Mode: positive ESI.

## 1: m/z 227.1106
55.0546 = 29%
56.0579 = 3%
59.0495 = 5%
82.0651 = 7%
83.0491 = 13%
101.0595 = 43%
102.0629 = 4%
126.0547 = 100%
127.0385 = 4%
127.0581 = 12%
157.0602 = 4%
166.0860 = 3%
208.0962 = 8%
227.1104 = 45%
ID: C11H16NO4+; most likely C11H15NO4 as [M+H]+. No structure assigned. The selected precursor is its M+1 isotope peak. Confidence 0.89. Retention time: 0.7 min.

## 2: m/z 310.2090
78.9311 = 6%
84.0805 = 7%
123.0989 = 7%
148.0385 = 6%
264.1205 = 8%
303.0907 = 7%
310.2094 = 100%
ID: Ion formula C14H29N3NaO3+; adduct and structure open. This ion alone may not settle the call. Retention time: 0.7 min.

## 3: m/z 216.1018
93.0697 = 4%
96.0442 = 25% "C5H6NO+"
121.0645 = 100% "C8H9O+"
122.0679 = 6%
138.0910 = 3%
198.1116 = 6%
216.1018 = 14% "C13H14NO2+ (precursor)"
ID: C13H14NO2+; most likely C13H13NO2 as [M+H]+. No structure assigned. Confidence 0.80. Retention time: 0.7 min.

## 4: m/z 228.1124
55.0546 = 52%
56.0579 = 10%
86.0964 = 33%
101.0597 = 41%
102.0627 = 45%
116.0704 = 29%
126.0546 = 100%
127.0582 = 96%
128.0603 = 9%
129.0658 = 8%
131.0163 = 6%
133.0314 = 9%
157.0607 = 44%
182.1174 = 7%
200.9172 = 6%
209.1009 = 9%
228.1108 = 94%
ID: By mass alone: 157.0607 C6H9N2O3+, 86.0964 C5H12N+, 55.0546 C4H7+. Possible markers: 86.0964 (leucine or isoleucine immonium). No confident formula. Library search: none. Retention time: 0.7 min.

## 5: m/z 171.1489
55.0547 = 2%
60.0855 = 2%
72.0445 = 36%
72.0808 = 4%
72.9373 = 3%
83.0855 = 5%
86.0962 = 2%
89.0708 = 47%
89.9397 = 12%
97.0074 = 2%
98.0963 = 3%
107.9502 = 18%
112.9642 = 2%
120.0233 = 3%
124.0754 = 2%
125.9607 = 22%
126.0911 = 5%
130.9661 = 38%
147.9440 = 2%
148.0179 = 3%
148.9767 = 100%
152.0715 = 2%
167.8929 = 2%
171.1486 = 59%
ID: Tentative composition C9H19N2O+. Some main peaks are unassigned, so the spectrum may be mixed. Retention time: 0.8 min.

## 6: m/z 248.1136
63.0423 = 3%
69.0856 = 3%
74.9949 = 3%
79.0375 = 4%
84.9596 = 7%
148.0864 = 6% "C8H10N3+"
174.8997 = 4%
192.9097 = 6%
230.0802 = 4% "C11H10N4O2+•"
230.1030 = 18% "C11H12N5O+"
248.1136 = 100% "C11H14N5O2+ (precursor)"
ID: C11H14N5O2+; most likely C11H13N5O2 as [M+H]+. No structure assigned. This scan alone may not settle the call. Confidence 0.71. Retention time: 0.8 min.

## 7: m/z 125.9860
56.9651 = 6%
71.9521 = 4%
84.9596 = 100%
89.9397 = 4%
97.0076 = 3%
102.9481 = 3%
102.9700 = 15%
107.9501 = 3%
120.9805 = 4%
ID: Probably not a sample metabolite as such: calcium adduct ion, CaC3H4NO2+. Confidence 0.65. Retention time: 0.8 min.

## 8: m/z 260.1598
100.0755 = 10% "C5H10NO+"
101.0595 = 31% "C5H9O2+"
118.0855 = 10% "C5H12NO2+"
167.1873 = 6%
183.1065 = 6%
203.1463 = 6%
204.0455 = 6%
244.2033 = 7%
260.1599 = 100% "C11H22N3O4+ (precursor)"
ID: Tentative composition C11H22N3O4+. Confidence 0.73. Retention time: 0.8 min.
Chance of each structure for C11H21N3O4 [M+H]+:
  CC(CNC(=O)C(NC(N)=O)C(C)C)CC(=O)O 0.11
  CC(CCC(=O)O)NC(=O)C(NC(N)=O)C(C)C 0.03
  something else 0.86

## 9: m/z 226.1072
55.0546 = 16% "C4H7+"
59.0494 = 3% "C3H7O+"
83.0492 = 6% "C5H7O+"
101.0595 = 28% "C5H9O2+"
126.0547 = 64% "C6H8NO2+"
157.0603 = 2%
226.1071 = 100% "C11H16NO4+ (precursor)"
ID: Tentative composition C11H16NO4+. Confidence 0.63. Retention time: 0.9 min.
Chance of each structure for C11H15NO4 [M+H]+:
  5-(3-hydroxy-2-methyl-4-oxo-1-pyridinyl)pentanoic acid, Cc1c(O)c(=O)ccn1CCCCC(=O)O 0.35
  something else 0.65

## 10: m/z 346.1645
55.0547 = 3% "C4H7+"
101.0594 = 4% "C5H9O2+"
185.0836 = 2%
186.0908 = 9% "C12H12NO+"
246.1128 = 15% "C14H16NO3+"
284.1268 = 3% "C17H18NO3+"
285.1344 = 24% "C17H19NO3+•"
286.1411 = 5%
346.1645 = 100% "C19H24NO5+ (precursor)"
ID: Tentative composition C19H24NO5+. This scan alone may not settle the call. Confidence 0.66. Retention time: 0.9 min.
Chance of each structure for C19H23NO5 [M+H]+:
  Tretoquinol, COc1cc(CC2NCCc3cc(O)c(O)cc32)cc(OC)c1OC 0.12
  something else 0.88

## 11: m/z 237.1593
55.0547 = 4% "C4H7+"
83.0493 = 4% "C5H7O+"
92.0796 = 5%
95.0799 = 4%
101.0589 = 15% "C5H9O2+"
105.0696 = 25% "C8H9+"
121.0390 = 4% "C6H5N2O+"
137.1072 = 47% "C8H13N2+"
218.0919 = 22%
221.8492 = 4%
237.1591 = 100% "C13H21N2O2+ (precursor)"
ID: C13H21N2O2+; most likely C13H20N2O2 as [M+H]+. No structure assigned. This scan alone may not settle the call. Confidence 0.84. Retention time: 0.9 min.

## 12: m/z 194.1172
58.0655 = 18% "C3H8N+"
107.0489 = 1%
135.0437 = 57% "C8H7O2+"
136.0474 = 1%
150.9385 = 1%
186.2365 = 1%
194.1171 = 100% "C11H16NO2+ (precursor)"
ID: [M]+ of C11H16NO2; best candidate, uncertain: (4-carboxyphenyl)methyl-trimethylazanium, C[N+](C)(C)Cc1ccc(C(=O)O)cc1. Confidence 0.58. Retention time: 1.0 min.
Chance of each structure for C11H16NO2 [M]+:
  (4-carboxyphenyl)methyl-trimethylazanium, C[N+](C)(C)Cc1ccc(C(=O)O)cc1 0.58
  (3-carboxyphenyl)methyl-trimethylazanium, C[N+](C)(C)Cc1cccc(C(=O)O)c1 0.06
  something else 0.36

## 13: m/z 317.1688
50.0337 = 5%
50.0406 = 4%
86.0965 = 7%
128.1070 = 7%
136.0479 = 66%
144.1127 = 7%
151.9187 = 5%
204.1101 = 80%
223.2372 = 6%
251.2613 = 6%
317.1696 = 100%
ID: By mass alone: 144.1127 C6H14N3O+, 128.1070 C7H14NO+, 86.0965 C5H12N+. No confident formula. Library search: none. Retention time: 1.0 min.

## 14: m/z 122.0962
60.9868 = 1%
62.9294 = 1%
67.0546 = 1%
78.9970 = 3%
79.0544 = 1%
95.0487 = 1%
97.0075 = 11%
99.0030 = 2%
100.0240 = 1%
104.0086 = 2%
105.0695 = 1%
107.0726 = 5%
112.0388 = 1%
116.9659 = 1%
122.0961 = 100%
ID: C8H12N+; most likely C8H11N as [M+H]+. No structure assigned. Retention time: 1.0 min.

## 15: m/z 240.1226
55.0546 = 16% "C4H7+"
83.0490 = 4% "C5H7O+"
101.0595 = 23% "C5H9O2+"
140.0700 = 59% "C7H10NO2+"
187.1136 = 4%
240.1225 = 100% "C12H18NO4+ (precursor)"
ID: C12H18NO4+; most likely C12H17NO4 as [M+H]+. No structure assigned. This scan alone may not settle the call. Confidence 0.79. Retention time: 1.1 min.

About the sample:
Sample origin: Rattus
Acquired on: Q Exactive
Preparation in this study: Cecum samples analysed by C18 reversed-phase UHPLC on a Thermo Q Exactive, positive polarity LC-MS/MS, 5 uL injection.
Material: cecum
Method: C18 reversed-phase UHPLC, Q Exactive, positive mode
Project: SEED - Rat Cecum
